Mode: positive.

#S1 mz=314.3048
314.305 100 C19H40NO2+ (precursor)
286.312 60 C18H40NO+ loss of CO
296.295 27 C19H38NO+ loss of H2O
268.300 7 C18H38N+ loss of CH2O2
279.231 6
297.234 5
91.054 4 C7H7+
149.025 3
297.265 3
150.025 3
57.074 2
What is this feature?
Likely formula C19H39NO2 ([M+H]+, ion C19H40NO2+). Estimated probability 0.80. RT 3.0 min.

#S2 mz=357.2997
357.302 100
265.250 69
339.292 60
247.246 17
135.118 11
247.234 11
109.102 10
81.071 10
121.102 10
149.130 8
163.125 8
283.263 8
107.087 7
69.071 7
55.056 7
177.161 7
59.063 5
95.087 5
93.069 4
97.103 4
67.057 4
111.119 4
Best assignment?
Ion formula C21H41O4+; adduct and structure open. RT 3.0 min.

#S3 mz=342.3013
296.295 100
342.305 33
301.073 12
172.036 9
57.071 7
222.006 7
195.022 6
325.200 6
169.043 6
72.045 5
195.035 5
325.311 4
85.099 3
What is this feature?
Losses from the precursor: CH2O2 to 296.295. Formula candidates: C20H40NO3+, score 0.82. Top candidate: [M+H]+ of C20H39NO3. If C20H40NO3+: assigned ions: 296.295 C19H38NO+, 72.045 C3H6NO+, 57.071 C4H9+. RT 3.2 min.

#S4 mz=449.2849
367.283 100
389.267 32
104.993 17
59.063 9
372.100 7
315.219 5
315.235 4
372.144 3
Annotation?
Losses from the precursor: C2H4O2 to 389.267. Formula candidates: C21H41N2O8+, score 0.23. RT 3.3 min.

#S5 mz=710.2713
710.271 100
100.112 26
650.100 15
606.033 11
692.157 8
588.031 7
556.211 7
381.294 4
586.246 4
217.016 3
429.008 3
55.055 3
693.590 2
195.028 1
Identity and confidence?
Small ions: 100.112 C6H14N+, 55.055 C4H7+. RT 4.0 min.

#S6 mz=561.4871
561.486 100 C36H65O4+ (precursor)
543.479 10 C36H63O3+ loss of H2O
279.227 3
449.360 2
195.038 2
444.401 2
301.216 1 C20H29O2+
481.270 1
133.101 1 C10H13+
525.448 1
100.110 1
Which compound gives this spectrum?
Tentative composition C36H65O4+. Estimated probability 0.86. RT 4.2 min.

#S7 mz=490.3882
490.392 100 C30H52NO4+ (precursor)
100.111 100 C6H14N+
196.034 11
381.150 9
367.978 6
83.090 5
237.092 5
341.292 4
135.083 4
195.033 3
Best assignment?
Tentative composition C30H52NO4+. Estimated probability 0.56. RT 4.6 min.

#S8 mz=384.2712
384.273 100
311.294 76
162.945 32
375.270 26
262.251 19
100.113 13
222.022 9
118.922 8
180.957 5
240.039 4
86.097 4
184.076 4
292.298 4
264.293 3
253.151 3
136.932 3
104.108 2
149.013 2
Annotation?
Small ions: 100.113 C6H14N+, 86.097 C5H12N+. RT 6.1 min.

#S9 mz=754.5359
695.515 100
613.520 77 C40H69O4+ loss of C2H8NO4P
571.525 63
570.515 15
694.501 11
184.073 11 C5H15NO4P+
694.533 7
734.578 6
327.288 5 C20H39O3+
695.569 4
581.533 4
What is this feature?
Ion formula C42H77NO8P+; adduct and structure open. Estimated probability 0.99. RT 6.6 min.

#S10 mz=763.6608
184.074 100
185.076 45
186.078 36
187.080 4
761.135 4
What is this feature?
Probably SM 38:0;O2, C43H89N2O6P, as [M+H]+. The selected precursor is its M+2 isotope peak. Estimated probability 0.75. RT 6.8 min.

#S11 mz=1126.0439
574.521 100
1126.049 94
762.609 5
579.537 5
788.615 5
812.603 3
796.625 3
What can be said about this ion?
Tentative composition C70H138N2NaO6+. Another ion of the same compound would help confirm this. RT 7.3 min.

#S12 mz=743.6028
602.582 100
584.577 42 C40H74NO+ loss of C2H10NO5P
725.604 20
470.354 15
708.579 14
552.499 12
700.488 11
469.343 11
184.075 9 C5H15NO4P+
262.255 8 C18H32N+
602.505 4
164.009 4
628.527 4
682.541 4
580.538 4
700.530 4
566.526 4
Identity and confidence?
Ion formula C42H84N2O6P+; adduct and structure open. Likely class: Organic phosphoric acids and derivatives. This scan alone may not settle the call. Estimated probability 0.90. RT 7.4 min.

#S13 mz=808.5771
808.585 100 C44H84NNaO8P+ (precursor)
790.654 16
749.510 11 C41H75NaO8P+ loss of C3H9N
625.518 8
628.599 7
184.074 4
750.625 2
610.590 2
262.254 2 C18H32N+
795.628 2
603.542 2
264.268 2
146.981 1
646.614 1
805.981 1
612.613 1
Best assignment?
Tentative composition C44H84NNaO8P+. Likely class: Glycerophospholipids. Estimated probability 0.59. RT 7.6 min.

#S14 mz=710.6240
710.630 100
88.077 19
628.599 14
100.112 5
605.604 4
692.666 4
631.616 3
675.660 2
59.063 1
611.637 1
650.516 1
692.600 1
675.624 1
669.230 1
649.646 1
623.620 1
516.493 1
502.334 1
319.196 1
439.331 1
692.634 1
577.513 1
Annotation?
Small ions: 100.112 C6H14N+, 88.077 C4H10NO+. RT 8.6 min.

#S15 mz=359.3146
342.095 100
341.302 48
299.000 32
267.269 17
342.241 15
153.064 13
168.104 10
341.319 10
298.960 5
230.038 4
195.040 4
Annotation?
Ion formula C21H43O4+; adduct and structure open. This scan alone may not settle the call. RT 8.9 min.

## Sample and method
Species: Homo sapiens
Clinical group: bipolar disorder (type I)
Method: positive mode QTOF
Material: fasted plasma
Title: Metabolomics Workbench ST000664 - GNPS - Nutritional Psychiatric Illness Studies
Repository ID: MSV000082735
